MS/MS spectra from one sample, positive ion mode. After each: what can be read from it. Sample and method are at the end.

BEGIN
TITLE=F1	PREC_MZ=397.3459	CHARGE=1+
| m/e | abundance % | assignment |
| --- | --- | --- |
| 55.055 | 2 | C4H7+ |
| 57.070 | 5 | C4H9+ |
| 67.055 | 2 | C5H7+ |
| 69.070 | 3 | C5H9+ |
| 71.086 | 4 | C5H11+ |
| 81.070 | 22 | C6H9+ |
| 83.086 | 4 | C6H11+ |
| 85.101 | 3 | C6H13+ |
| 93.070 | 3 | C7H9+ |
| 95.086 | 9 | C7H11+ |
| 97.065 | 2 | C6H9O+ |
| 97.101 | 4 | C7H13+ |
| 107.049 | 4 | C7H7O+ |
| 107.086 | 4 | C8H11+ |
| 109.101 | 5 | C8H13+ |
| 111.117 | 2 | C8H15+ |
| 121.101 | 3 |  |
| 123.117 | 2 | C9H15+ |
| 133.101 | 2 |  |
| 135.117 | 4 |  |
| 137.132 | 2 | C10H17+ |
| 145.101 | 2 | C11H13+ |
| 147.117 | 2 | C11H15+ |
| 149.096 | 1 | C10H13O+ |
| 149.133 | 2 | C11H17+ |
| 157.102 | 3 | C12H13+ |
| 159.117 | 2 | C12H15+ |
| 161.096 | 4 | C11H13O+ |
| 163.148 | 4 | C12H19+ |
| 175.112 | 3 | C12H15O+ |
| 177.164 | 3 | C13H21+ |
| 261.257 | 4 | C19H33+ (loss of C9H12O) |
| 355.377 | 18 |  |
| 356.380 | 5 |  |
| 379.335 | 2 | C28H43+ (loss of H2O) |
| 397.347 | 100 | C28H45O+ (precursor) |
END
C28H45O+; most likely C28H44O as [M+H]+. No structure assigned. Likely class: Steroids and steroid derivatives. Estimated probability 0.76. tR 421 s.
Possible structures for C28H44O [M+H]+ (probability): campesta-3,5-dien-7-one, CC(C)C(C)CCC(C)C1CCC2C3C(=O)C=C4C=CCCC4(C)C3CCC12C: 10%; other: 90%

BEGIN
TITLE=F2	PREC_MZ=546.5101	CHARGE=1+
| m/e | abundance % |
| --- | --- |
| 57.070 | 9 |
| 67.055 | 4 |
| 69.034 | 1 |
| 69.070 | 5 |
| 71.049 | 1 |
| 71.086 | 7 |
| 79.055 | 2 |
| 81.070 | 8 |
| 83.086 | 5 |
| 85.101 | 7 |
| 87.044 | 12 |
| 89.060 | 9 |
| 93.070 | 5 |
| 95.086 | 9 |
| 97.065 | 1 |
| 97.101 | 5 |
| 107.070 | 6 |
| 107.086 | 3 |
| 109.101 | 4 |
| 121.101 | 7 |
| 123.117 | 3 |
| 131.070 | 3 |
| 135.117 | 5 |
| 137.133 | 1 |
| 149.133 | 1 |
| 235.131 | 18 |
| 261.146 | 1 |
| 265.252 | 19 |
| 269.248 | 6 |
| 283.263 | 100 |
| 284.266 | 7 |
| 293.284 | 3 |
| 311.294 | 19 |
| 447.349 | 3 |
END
Formula candidates: C32H68NO5+ 0.63. The first would be C32H64O5 as [M+NH4]+. If C32H68NO5+: fragments: 283.263 C18H35O2+, 269.248 C17H33O2+, 265.252 C18H33O+, 109.101 C8H13+, 107.070 C4H11O3+, 97.101 C7H13+, 95.086 C7H11+, 93.070 C7H9+, 87.044 C4H7O2+, 85.101 C6H13+, 83.086 C6H11+, 81.070 C6H9+, 71.086 C5H11+, 69.070 C5H9+, 67.055 C5H7+, 57.070 C4H9+. tR 422 s.

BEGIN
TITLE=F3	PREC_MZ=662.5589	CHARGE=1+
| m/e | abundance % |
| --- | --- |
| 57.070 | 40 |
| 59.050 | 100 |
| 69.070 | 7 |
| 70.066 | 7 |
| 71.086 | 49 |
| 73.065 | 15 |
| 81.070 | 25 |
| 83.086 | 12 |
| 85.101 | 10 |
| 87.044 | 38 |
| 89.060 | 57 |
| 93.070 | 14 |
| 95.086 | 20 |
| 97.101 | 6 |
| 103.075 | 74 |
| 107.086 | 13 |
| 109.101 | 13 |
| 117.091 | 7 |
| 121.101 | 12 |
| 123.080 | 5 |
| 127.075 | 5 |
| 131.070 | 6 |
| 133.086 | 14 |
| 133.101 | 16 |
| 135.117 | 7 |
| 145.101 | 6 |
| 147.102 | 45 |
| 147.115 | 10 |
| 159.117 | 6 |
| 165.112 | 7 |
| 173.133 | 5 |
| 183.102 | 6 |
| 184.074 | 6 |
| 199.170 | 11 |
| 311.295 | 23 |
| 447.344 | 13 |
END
Small ions: 173.133 C13H17+, 159.117 C12H15+, 145.101 C11H13+, 117.091 C6H13O2+, 109.101 C8H13+, 107.086 C8H11+, 103.075 C5H11O2+, 97.101 C7H13+, 95.086 C7H11+, 93.070 C7H9+, 89.060 C4H9O2+, 87.044 C4H7O2+, 85.101 C6H13+, 83.086 C6H11+, 81.070 C6H9+, 73.065 C4H9O+, 71.086 C5H11+, 70.066 C4H8N+, 69.070 C5H9+, 59.050 C3H7O+, 57.070 C4H9+. Formula candidates: C37H76NO8+ 0.18. tR 418 s.

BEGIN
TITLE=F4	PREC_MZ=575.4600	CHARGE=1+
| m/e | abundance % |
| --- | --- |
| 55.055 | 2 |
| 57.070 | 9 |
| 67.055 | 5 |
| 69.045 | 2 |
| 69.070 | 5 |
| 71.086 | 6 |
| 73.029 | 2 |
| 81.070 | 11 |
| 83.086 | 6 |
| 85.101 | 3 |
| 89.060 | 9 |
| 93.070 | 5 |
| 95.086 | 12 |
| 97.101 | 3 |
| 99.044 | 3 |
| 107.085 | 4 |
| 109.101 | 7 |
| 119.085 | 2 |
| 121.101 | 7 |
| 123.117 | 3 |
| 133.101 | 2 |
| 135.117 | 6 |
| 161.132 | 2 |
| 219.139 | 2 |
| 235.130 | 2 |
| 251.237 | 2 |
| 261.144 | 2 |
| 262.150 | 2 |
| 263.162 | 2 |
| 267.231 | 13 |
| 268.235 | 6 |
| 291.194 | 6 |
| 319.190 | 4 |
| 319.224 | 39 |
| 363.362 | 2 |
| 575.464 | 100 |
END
Small ions: 161.132 C12H17+, 123.117 C9H15+, 109.101 C8H13+, 107.085 C8H11+, 99.044 C5H7O2+, 97.101 C7H13+, 95.086 C7H11+, 93.070 C7H9+, 89.060 C4H9O2+, 85.101 C6H13+, 83.086 C6H11+, 81.070 C6H9+, 73.029 C3H5O2+, 71.086 C5H11+, 69.070 C5H9+, 69.045 C3H5N2+, 67.055 C5H7+, 57.070 C4H9+, 55.055 C4H7+. tR 421 s.

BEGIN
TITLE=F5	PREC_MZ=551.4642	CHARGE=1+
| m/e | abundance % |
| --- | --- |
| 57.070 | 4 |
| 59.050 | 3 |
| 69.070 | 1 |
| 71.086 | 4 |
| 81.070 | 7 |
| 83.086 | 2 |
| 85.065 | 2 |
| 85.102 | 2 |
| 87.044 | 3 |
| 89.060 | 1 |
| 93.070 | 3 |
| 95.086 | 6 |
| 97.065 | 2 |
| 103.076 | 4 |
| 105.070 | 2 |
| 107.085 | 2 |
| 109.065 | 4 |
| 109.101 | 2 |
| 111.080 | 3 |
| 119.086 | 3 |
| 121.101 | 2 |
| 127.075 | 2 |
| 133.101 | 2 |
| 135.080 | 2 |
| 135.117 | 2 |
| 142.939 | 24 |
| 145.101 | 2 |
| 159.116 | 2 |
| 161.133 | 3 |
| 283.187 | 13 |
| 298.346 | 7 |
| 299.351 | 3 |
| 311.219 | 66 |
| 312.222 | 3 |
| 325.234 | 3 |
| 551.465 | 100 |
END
Small ions: 109.065 C7H9O+, 103.076 C5H11O2+, 95.086 C7H11+, 81.070 C6H9+, 71.086 C5H11+, 59.050 C3H7O+, 57.070 C4H9+. tR 422 s.

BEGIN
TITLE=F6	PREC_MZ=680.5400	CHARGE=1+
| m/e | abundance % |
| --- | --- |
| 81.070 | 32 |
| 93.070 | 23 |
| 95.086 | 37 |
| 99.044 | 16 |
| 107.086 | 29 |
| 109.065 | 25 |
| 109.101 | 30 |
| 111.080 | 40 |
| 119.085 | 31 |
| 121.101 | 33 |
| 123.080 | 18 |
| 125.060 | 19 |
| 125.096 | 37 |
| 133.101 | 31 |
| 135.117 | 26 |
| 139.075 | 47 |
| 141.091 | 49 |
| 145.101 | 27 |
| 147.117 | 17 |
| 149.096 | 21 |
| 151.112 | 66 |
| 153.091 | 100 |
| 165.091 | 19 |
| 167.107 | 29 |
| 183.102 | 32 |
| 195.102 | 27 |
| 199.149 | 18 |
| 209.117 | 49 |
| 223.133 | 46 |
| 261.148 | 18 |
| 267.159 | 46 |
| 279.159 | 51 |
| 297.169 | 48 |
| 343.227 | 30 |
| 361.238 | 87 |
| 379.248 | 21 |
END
Small ions: 151.112 C10H15O+, 147.117 C11H15+, 145.101 C11H13+, 125.060 C7H9O2+, 119.085 C9H11+, 109.101 C8H13+, 109.065 C7H9O+, 107.086 C8H11+, 95.086 C7H11+, 93.070 C7H9+, 81.070 C6H9+. Formula candidates: C35H74N3O9+ 0.20. tR 421 s.

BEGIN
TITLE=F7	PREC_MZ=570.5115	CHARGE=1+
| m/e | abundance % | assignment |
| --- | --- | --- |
| 57.070 | 11 | C4H9+ |
| 67.055 | 11 | C5H7+ |
| 69.070 | 18 | C5H9+ |
| 71.086 | 11 | C5H11+ |
| 79.054 | 7 | C6H7+ |
| 81.070 | 25 | C6H9+ |
| 83.086 | 10 | C6H11+ |
| 93.070 | 11 | C7H9+ |
| 95.086 | 21 | C7H11+ |
| 97.101 | 7 | C7H13+ |
| 99.044 | 8 | C5H7O2+ |
| 107.085 | 10 | C8H11+ |
| 109.101 | 18 | C8H13+ |
| 119.086 | 6 | C9H11+ |
| 121.101 | 14 |  |
| 123.117 | 10 | C9H15+ |
| 125.096 | 4 |  |
| 131.086 | 6 | C10H11+ |
| 133.101 | 10 |  |
| 135.117 | 14 |  |
| 137.132 | 4 |  |
| 141.127 | 14 | C9H17O+ |
| 147.117 | 6 | C11H15+ |
| 149.096 | 7 | C10H13O+ |
| 153.127 | 15 | C10H17O+ |
| 169.159 | 6 | C11H21O+ |
| 183.138 | 98 | C11H19O2+ |
| 195.138 | 4 |  |
| 233.226 | 7 | C17H29+ |
| 243.211 | 6 | C18H27+ |
| 251.237 | 17 | C17H31O+ |
| 261.221 | 8 | C18H29O+ |
| 279.231 | 100 | C18H31O2+ |
| 280.236 | 7 |  |
| 297.243 | 16 | C18H33O3+ |
| 447.349 | 8 |  |
END
C34H68NO5+; most likely C34H64O5 as [M+NH4]+. No structure assigned. Estimated probability 0.87. tR 421 s.

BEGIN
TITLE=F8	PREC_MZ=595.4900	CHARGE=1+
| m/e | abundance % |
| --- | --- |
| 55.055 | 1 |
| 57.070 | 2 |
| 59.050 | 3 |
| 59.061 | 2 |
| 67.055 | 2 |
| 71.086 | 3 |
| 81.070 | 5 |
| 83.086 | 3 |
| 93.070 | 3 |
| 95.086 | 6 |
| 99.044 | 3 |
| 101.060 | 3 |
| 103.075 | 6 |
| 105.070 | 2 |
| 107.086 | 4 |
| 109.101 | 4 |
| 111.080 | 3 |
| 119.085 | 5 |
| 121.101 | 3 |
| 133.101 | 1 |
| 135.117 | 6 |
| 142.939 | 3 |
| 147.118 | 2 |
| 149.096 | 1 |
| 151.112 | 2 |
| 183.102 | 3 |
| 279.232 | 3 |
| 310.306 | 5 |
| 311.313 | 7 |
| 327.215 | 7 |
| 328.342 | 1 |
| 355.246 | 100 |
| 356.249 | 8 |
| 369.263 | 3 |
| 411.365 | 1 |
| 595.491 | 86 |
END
Small ions: 119.085 C9H11+, 95.086 C7H11+. tR 417 s.

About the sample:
Source: Homo sapiens
Instrument: Q Exactive
Study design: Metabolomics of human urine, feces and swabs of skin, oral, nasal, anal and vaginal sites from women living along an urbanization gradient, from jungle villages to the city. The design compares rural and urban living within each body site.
Extract: ethanol-water (9:1)
Material: oral cavity
Method: C18 positive ESI, Q Exactive
Clinical group: healthy
Project: Amerindians UrbanizationGradient
